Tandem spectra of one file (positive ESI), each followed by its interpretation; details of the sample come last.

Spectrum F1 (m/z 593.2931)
66.0527[3]; 127.0400[3] [C6H7O3+]; 131.9137[4]; 157.1540[4]; 177.0885[14] [C9H14NaO2+]; 197.9971[4]; 207.0994[9] [C10H16NaO3+]; 243.0466[8] [C8H12NaO7+]; 245.0626[8] [C8H14NaO7+]; 253.1399[7]; 257.8332[5]; 287.0374[47] [C9H12NaO9+]; 289.0529[66] [C9H14NaO9+]; 327.2292[13] [C20H32NaO2+]; 329.2458[10] [C20H34NaO2+]; 345.2393[14] [C20H34NaO3+]; 531.2923[13] [C28H44NaO8+ (CH2O3 lost)]; 549.3025[26] [C28H46NaO9+ (CO2 lost)]; 557.2700[6]; 575.2828[45] [C29H44NaO10+ (H2O lost)]; 593.2916[100] [C29H46NaO11+ (precursor)]
Annotation: C29H46NaO11+; most likely C29H46O11 as [M+Na]+. No structure assigned. Likely class: Prenol lipids. It comes off at 387 s.

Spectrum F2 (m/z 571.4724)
55.0550[16] [C4H7+]; 57.0706[19] [C4H9+]; 67.0549[17] [C5H7+]; 69.0706[28] [C5H9+]; 79.0548[15] [C6H7+]; 81.0703[23] [C6H9+]; 83.0861[32] [C6H11+]; 91.0546[12] [C7H7+]; 93.0704[24] [C7H9+]; 95.0859[16] [C7H11+]; 97.1015[42] [C7H13+]; 107.0858[18] [C8H11+]; 109.1014[11] [C8H13+]; 111.1171[18] [C8H15+]; 119.0860[6] [C9H11+]; 121.1013[29] [C9H13+]; 135.1169[12] [C10H15+]; 149.1324[9] [C11H17+]; 159.1169[7] [C12H15+]; 335.2655[9]; 335.2993[9]; 571.4714[100] [C37H63O4+ (precursor)]
Annotation: Tentative composition C37H63O4+. It comes off at 386 s.

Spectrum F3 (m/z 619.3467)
55.0549[2] [C4H7+]; 73.0655[4] [C4H9O+]; 129.1270[7] [C8H17O+]; 130.1316[2]; 189.1278[11] [C13H17O+]; 190.1301[7]; 192.8908[2]; 203.9708[2]; 297.0941[6] [C12H18NaO7+]; 299.1103[15] [C12H20NaO7+]; 300.1226[7]; 319.8712[2]; 343.2248[9] [C20H32NaO3+]; 345.2394[14] [C20H34NaO3+]; 447.3333[2] [C24H47O7+]; 465.2048[4]; 526.8650[2]; 609.5942[3]; 619.3442[100] [C32H52NaO10+ (precursor)]
Annotation: C32H52NaO10+; most likely C32H52O10 as [M+Na]+. No structure assigned. A better scan would help confirm this. It comes off at 401 s.

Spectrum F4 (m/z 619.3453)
95.1078[1]; 99.9861[1]; 127.9484[1]; 221.1667[2]; 229.8944[2]; 261.8706[2]; 297.0946[6] [C12H18NaO7+]; 299.1108[10] [C12H20NaO7+]; 335.2949[3] [C22H39O2+]; 335.3279[3] [C21H44NaO+]; 343.2239[5] [C20H32NaO3+]; 345.2400[11] [C20H34NaO3+]; 489.3473[2]; 521.8767[2]; 619.3448[100] [C32H52NaO10+ (precursor)]
Annotation: C32H52NaO10+; most likely C32H52O10 as [M+Na]+. No structure assigned. It comes off at 406 s.

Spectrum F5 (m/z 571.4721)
55.0550[13] [C4H7+]; 57.0706[13] [C4H9+]; 67.0549[14] [C5H7+]; 69.0705[24] [C5H9+]; 71.0861[10] [C5H11+]; 79.0550[14] [C6H7+]; 81.0704[17] [C6H9+]; 83.0860[33] [C6H11+]; 93.0702[22] [C7H9+]; 95.0860[21] [C7H11+]; 97.1015[32] [C7H13+]; 105.0700[7] [C8H9+]; 107.0858[14] [C8H11+]; 109.1015[8] [C8H13+]; 111.1170[14] [C8H15+]; 119.0855[7] [C9H11+]; 121.1014[22] [C9H13+]; 131.0851[6] [C10H11+]; 135.1168[14] [C10H15+]; 159.1170[6] [C12H15+]; 495.2559[29]; 571.4717[100] [C37H63O4+ (precursor)]
Annotation: Tentative composition C37H63O4+. It comes off at 396 s.

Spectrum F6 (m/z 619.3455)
112.0857[1]; 297.0953[8] [C12H18NaO7+]; 299.1096[10] [C12H20NaO7+]; 299.2200[2] [C15H32NaO4+]; 316.1540[2]; 316.2270[4]; 317.2313[9] [C17H33O5+]; 343.2233[7] [C20H32NaO3+]; 345.2395[21] [C20H34NaO3+]; 467.4711[2]; 535.3264[2]; 619.3447[100] [C32H52NaO10+ (precursor)]
Annotation: C32H52NaO10+; most likely C32H52O10 as [M+Na]+. No structure assigned. A better scan would help confirm this. It comes off at 395 s.

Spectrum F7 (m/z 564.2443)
232.0603[7] [C12H10NO4+]; 288.1226[18] [C16H18NO4+]; 306.1331[14] [C16H20NO5+]; 316.1540[100] [C18H22NO4+]; 334.1645[25] [C18H24NO5+]
Annotation: C28H38NO11+; most likely C28H37NO11 as [M+H]+. No structure assigned. It comes off at 400 s.

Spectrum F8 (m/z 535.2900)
81.0703[10] [C6H9+]; 95.0860[7] [C7H11+]; 107.0859[4] [C8H11+]; 109.0291[5] [C6H5O2+]; 109.1013[5] [C8H13+]; 123.1167[6] [C9H15+]; 127.0393[6] [C6H7O3+]; 135.1172[5] [C10H15+]; 141.0545[6] [C7H9O3+]; 147.1166[5] [C11H15+]; 149.1327[8] [C11H17+]; 159.0648[4] [C7H11O4+]; 161.1317[5] [C12H17+]; 187.1488[5] [C14H19+]; 201.1636[11] [C15H21+]; 213.1640[4] [C16H21+]; 215.1791[5] [C16H23+]; 269.2256[12] [C20H29+]; 335.2845[7]; 335.3180[8]; 381.1520[5]; 535.2877[100] [C29H43O9+ (precursor)]
Annotation: Tentative composition C29H43O9+. It comes off at 389 s.

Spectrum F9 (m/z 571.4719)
55.0550[15] [C4H7+]; 57.0705[12] [C4H9+]; 67.0550[17] [C5H7+]; 69.0705[26] [C5H9+]; 71.0861[12] [C5H11+]; 79.0548[13] [C6H7+]; 81.0704[21] [C6H9+]; 83.0861[30] [C6H11+]; 93.0703[23] [C7H9+]; 95.0859[21] [C7H11+]; 97.1015[35] [C7H13+]; 105.0700[6] [C8H9+]; 107.0857[16] [C8H11+]; 109.1014[8] [C8H13+]; 111.1173[17] [C8H15+]; 119.0855[10] [C9H11+]; 121.1012[18] [C9H13+]; 133.1009[8] [C10H13+]; 135.1166[12] [C10H15+]; 149.1325[7] [C11H17+]; 495.2567[23]; 571.4716[100] [C37H63O4+ (precursor)]
Annotation: Tentative composition C37H63O4+. It comes off at 397 s.

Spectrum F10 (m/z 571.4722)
55.0550[10] [C4H7+]; 57.0706[12] [C4H9+]; 67.0550[15] [C5H7+]; 69.0705[28] [C5H9+]; 71.0862[9] [C5H11+]; 79.0547[16] [C6H7+]; 81.0703[23] [C6H9+]; 83.0860[25] [C6H11+]; 93.0703[20] [C7H9+]; 95.0859[19] [C7H11+]; 97.1015[29] [C7H13+]; 107.0857[17] [C8H11+]; 109.1013[14] [C8H13+]; 111.1171[16] [C8H15+]; 119.0857[8] [C9H11+]; 121.1013[21] [C9H13+]; 133.1008[7] [C10H13+]; 135.1167[14] [C10H15+]; 147.1170[9] [C11H15+]; 261.2216[6] [C18H29O+]; 495.2558[39]; 571.4724[100] [C37H63O4+ (precursor)]
Annotation: Ion formula C37H63O4+; adduct and structure open. Likely class: Glycerolipids. It comes off at 395 s.

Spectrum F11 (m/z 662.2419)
269.0630[17] [C10H14NaO7+]; 288.1950[7]; 316.1539[100] [C18H22NO4+]; 340.1517[77] [C18H23NNaO4+]; 345.0789[11] [C12H18NaO10+]; 518.2014[11]; 586.2253[85] [C28H37NNaO11+ (C2H4O3 lost)]; 618.2475[10]; 662.2413[41] [C30H41NNaO14+ (precursor)]
Annotation: Tentative composition C30H41NNaO14+. This ion alone may not settle the call. It comes off at 386 s.

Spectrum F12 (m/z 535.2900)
69.0706[10] [C5H9+]; 81.0704[16] [C6H9+]; 85.0288[10] [C4H5O2+]; 95.0858[13] [C7H11+]; 107.0858[10] [C8H11+]; 109.1014[10] [C8H13+]; 119.0856[9] [C9H11+]; 121.1011[11] [C9H13+]; 123.1164[10] [C9H15+]; 127.0389[11] [C6H7O3+]; 147.1169[11] [C11H15+]; 159.1171[10] [C12H15+]; 173.1325[11] [C13H17+]; 175.1483[9] [C13H19+]; 187.1485[9] [C14H19+]; 201.1641[19] [C15H21+]; 213.1641[15] [C16H21+]; 269.2251[26]; 316.1540[15]; 335.2923[11]; 335.3256[10]; 535.2888[100] [C29H43O9+ (precursor)]
Annotation: Tentative composition C29H43O9+. It comes off at 387 s.

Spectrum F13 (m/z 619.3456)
297.0944[6] [C12H18NaO7+]; 299.1089[17] [C12H20NaO7+]; 335.2847[5]; 335.3191[5]; 343.2244[7] [C20H32NaO3+]; 345.2404[16] [C20H34NaO3+]; 444.1168[3]; 492.7906[3]; 551.0143[3]; 601.9409[3]; 619.3449[100] [C32H52NaO10+ (precursor)]
Annotation: C32H52NaO10+; most likely C32H52O10 as [M+Na]+. No structure assigned. It comes off at 403 s.

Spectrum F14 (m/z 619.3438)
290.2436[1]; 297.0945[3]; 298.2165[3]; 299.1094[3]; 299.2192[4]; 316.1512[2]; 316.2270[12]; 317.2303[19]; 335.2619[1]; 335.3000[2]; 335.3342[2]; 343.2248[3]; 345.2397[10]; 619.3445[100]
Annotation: Ion formula C32H52NaO10+; adduct and structure open. A better scan would help confirm this. It comes off at 394 s.

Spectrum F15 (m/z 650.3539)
298.2162[17] [C20H28NO+]; 316.2267[100] [C20H30NO2+]; 330.1332[20]; 348.1441[5] [C18H22NO6+]; 650.3528[8] [C32H53NNaO11+ (precursor)]
Annotation: Tentative composition C32H53NNaO11+. This ion alone may not settle the call. It comes off at 394 s.

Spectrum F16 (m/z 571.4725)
55.0550[12] [C4H7+]; 57.0707[15] [C4H9+]; 67.0549[18] [C5H7+]; 69.0705[30] [C5H9+]; 71.0862[11] [C5H11+]; 79.0548[19] [C6H7+]; 81.0704[20] [C6H9+]; 83.0860[41] [C6H11+]; 93.0703[26] [C7H9+]; 95.0859[24] [C7H11+]; 97.1016[38] [C7H13+]; 107.0859[17] [C8H11+]; 109.1014[10] [C8H13+]; 111.1170[16] [C8H15+]; 119.0858[12] [C9H11+]; 121.1013[23] [C9H13+]; 133.1010[10] [C10H13+]; 135.1169[15] [C10H15+]; 149.1321[7] [C11H17+]; 159.1159[7]; 261.2210[7] [C18H29O+]; 571.4717[100] [C37H63O4+ (precursor)]
Annotation: Tentative composition C37H63O4+. It comes off at 389 s.

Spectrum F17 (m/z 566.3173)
57.0706[7] [C4H9+]; 87.0809[100] [C5H11O+]; 127.0392[11] [C6H7O3+]; 191.0914[8] [C8H15O5+]; 213.0399[12] [C9H9O6+]; 231.0497[30] [C9H11O7+]; 249.0597[16] [C9H13O8+]; 300.1236[8] [C17H18NO4+]; 335.3012[4]; 425.3959[4]
Annotation: C26H48NO12+; most likely C26H44O12 as [M+NH4]+. No structure assigned. It comes off at 395 s.

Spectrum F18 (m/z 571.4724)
55.0550[21] [C4H7+]; 57.0706[18] [C4H9+]; 67.0548[18] [C5H7+]; 69.0705[32] [C5H9+]; 71.0863[12] [C5H11+]; 79.0548[14] [C6H7+]; 81.0704[23] [C6H9+]; 83.0860[42] [C6H11+]; 93.0702[21] [C7H9+]; 95.0861[21] [C7H11+]; 97.1015[41] [C7H13+]; 107.0859[16] [C8H11+]; 109.1016[11] [C8H13+]; 111.1169[17] [C8H15+]; 119.0853[9] [C9H11+]; 121.1012[22] [C9H13+]; 133.1013[9] [C10H13+]; 135.1165[18] [C10H15+]; 147.1167[7] [C11H15+]; 149.1323[6] [C11H17+]; 495.2543[24]; 571.4720[100] [C37H63O4+ (precursor)]
Annotation: Tentative composition C37H63O4+. It comes off at 394 s.

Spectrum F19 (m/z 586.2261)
269.0635[6] [C10H14NaO7+]; 310.1048[4] [C16H17NNaO4+]; 316.1540[34] [C18H22NO4+]; 340.1099[3]; 340.1515[58] [C18H23NNaO4+]; 586.2250[100] [C28H37NNaO11+ (precursor)]
Annotation: Tentative composition C28H37NNaO11+. This ion alone may not settle the call. It comes off at 400 s.

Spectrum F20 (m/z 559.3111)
57.0707[6] [C4H9+]; 83.0860[5] [C6H11+]; 87.0808[7] [C5H11O+]; 95.0859[9] [C7H11+]; 101.0963[14] [C6H13O+]; 109.1014[30] [C8H13+]; 119.0856[19] [C9H11+]; 121.1013[6] [C9H13+]; 127.0389[8] [C6H7O3+]; 133.1011[6] [C10H13+]; 135.1169[49] [C10H15+]; 137.0959[6] [C9H13O+]; 151.1480[4] [C11H19+]; 175.1480[35] [C13H19+]; 193.1586[46] [C13H21O+]; 211.1690[100] [C13H23O2+]; 213.0394[4] [C9H9O6+]; 231.0495[17] [C9H11O7+]; 232.0534[5]; 249.0608[5] [C9H13O8+]
Annotation: Tentative composition C28H47O11+. This ion alone may not settle the call. It comes off at 405 s.

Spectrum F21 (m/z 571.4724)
55.0550[12] [C4H7+]; 57.0706[17] [C4H9+]; 67.0548[17] [C5H7+]; 69.0705[30] [C5H9+]; 71.0861[15] [C5H11+]; 79.0548[13] [C6H7+]; 81.0704[25] [C6H9+]; 83.0862[41] [C6H11+]; 93.0702[25] [C7H9+]; 95.0859[27] [C7H11+]; 97.1017[38] [C7H13+]; 105.0700[9] [C8H9+]; 107.0858[15] [C8H11+]; 109.1013[18] [C8H13+]; 111.1169[18] [C8H15+]; 121.1013[31] [C9H13+]; 133.1011[9] [C10H13+]; 135.1166[19] [C10H15+]; 147.1172[9] [C11H15+]; 149.1328[9] [C11H17+]; 335.2919[10]; 571.4709[100] [C37H63O4+ (precursor)]
Annotation: Tentative composition C37H63O4+. It comes off at 388 s.

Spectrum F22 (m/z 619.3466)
82.9103[2]; 167.9148[2]; 180.8797[2]; 189.1267[3] [C13H17O+]; 297.0949[5] [C12H18NaO7+]; 299.1100[24] [C12H20NaO7+]; 316.2238[2]; 335.2570[2]; 335.2934[4]; 335.3274[3] [C21H44NaO+]; 343.2238[11] [C20H32NaO3+]; 345.2401[12] [C20H34NaO3+]; 533.7834[2]; 535.5867[2]; 557.7977[2]; 619.3446[100] [C32H52NaO10+ (precursor)]
Annotation: C32H52NaO10+; most likely C32H52O10 as [M+Na]+. No structure assigned. It comes off at 402 s.

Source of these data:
Species: Ptelea trifoliata
Acquired on: Orbitrap Fusion
Run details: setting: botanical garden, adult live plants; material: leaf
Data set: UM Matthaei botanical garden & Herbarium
Tags: Plant peptides
